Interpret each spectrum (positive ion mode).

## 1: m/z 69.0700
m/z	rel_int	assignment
54.0336	626
41.0690	22
41.0618	51
41.0382	999	C3H5+ (loss of C2H4)
Annotation: Composition C5H9+; not identified further. (p = 0.97).

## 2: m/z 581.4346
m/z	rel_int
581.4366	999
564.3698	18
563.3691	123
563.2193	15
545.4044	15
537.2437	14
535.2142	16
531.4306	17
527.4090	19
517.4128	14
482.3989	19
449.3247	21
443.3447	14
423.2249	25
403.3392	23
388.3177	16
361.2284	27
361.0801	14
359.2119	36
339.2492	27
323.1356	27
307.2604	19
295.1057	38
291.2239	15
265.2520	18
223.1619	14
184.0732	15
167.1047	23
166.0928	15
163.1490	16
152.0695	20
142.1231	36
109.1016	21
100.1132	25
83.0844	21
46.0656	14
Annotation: Small ions: 163.1490 C12H19+, 142.1231 C8H16NO+, 109.1016 C8H13+, 83.0844 C6H11+, 46.0656 C2H8N+.

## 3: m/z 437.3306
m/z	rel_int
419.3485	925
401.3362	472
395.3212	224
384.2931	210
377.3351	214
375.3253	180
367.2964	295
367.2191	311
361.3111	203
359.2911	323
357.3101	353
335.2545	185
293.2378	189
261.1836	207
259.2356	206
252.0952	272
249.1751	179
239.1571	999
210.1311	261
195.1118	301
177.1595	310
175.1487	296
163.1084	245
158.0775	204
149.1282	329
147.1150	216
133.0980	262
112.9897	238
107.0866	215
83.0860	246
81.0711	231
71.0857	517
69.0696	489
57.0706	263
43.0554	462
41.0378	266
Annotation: Neutral losses: C2H2O to 395.3212. Small ions: 107.0866 C8H11+, 83.0860 C6H11+, 71.0857 C5H11+, 69.0696 C5H9+, 57.0706 C4H9+, 41.0378 C3H5+.

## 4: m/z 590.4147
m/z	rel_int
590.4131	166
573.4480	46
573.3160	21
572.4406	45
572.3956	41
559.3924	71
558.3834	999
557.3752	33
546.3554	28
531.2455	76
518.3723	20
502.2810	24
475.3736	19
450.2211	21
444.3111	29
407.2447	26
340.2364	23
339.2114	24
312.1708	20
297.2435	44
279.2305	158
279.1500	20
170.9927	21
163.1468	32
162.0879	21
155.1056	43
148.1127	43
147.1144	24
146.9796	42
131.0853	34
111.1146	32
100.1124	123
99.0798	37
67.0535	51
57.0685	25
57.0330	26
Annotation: Best ion formula, uncertain: C29H62NNaO7P+. The call may need more than this one scan. Much of the strong signal is not assigned to this ion.

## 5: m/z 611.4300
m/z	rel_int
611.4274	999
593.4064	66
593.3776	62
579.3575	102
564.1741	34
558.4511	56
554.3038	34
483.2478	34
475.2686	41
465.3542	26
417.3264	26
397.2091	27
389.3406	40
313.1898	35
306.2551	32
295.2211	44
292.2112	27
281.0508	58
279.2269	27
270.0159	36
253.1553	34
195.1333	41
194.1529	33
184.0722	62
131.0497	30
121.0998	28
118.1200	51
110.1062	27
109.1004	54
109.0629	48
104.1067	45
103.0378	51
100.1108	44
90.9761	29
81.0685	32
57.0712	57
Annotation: Small ions: 104.1067 C5H14NO+, 103.0378 C4H7O3+, 100.1108 C6H14N+. Often a marker: 104.1067 (choline); isomers are possible.

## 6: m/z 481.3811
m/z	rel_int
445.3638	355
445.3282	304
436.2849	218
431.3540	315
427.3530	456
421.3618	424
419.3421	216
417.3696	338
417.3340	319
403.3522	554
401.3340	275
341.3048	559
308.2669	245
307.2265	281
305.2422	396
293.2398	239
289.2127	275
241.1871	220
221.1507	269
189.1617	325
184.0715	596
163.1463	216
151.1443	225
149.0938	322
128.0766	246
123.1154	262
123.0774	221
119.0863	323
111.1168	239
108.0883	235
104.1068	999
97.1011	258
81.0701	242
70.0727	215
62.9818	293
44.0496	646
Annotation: Small ions: 119.0863 C9H11+, 111.1168 C8H15+, 104.1068 C5H14NO+, 97.1011 C7H13+, 81.0701 C6H9+, 44.0496 C2H6N+. Often a marker: 104.1068 (choline); isomers are possible.

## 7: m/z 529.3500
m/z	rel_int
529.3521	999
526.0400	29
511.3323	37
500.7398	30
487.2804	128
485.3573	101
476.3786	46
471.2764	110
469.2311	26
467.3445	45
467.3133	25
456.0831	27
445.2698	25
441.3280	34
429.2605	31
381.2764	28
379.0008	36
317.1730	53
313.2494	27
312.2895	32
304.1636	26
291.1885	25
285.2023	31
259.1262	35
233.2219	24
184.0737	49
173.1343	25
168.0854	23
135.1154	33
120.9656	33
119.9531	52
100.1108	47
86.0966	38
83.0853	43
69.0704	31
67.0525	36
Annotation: Neutral losses: CO2 to 485.3573. Small ions: 100.1108 C6H14N+, 86.0966 C5H12N+, 83.0853 C6H11+, 69.0704 C5H9+.

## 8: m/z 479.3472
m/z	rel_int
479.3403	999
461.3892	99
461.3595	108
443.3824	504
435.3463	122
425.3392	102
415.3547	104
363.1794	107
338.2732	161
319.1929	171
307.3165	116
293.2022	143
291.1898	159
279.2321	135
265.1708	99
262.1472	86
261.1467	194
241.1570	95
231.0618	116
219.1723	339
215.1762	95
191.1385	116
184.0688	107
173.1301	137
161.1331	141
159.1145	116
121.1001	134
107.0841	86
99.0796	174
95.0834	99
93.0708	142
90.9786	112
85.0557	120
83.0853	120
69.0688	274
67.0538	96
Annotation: Small ions: 161.1331 C12H17+, 93.0708 C7H9+, 83.0853 C6H11+, 69.0688 C5H9+, 67.0538 C5H7+.

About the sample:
Organism or sample type: Homo sapiens
Instrument: 6545 Q-TOF LC/MS
Title: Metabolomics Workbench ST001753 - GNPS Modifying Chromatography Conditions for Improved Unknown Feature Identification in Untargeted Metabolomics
Keywords: GNPS
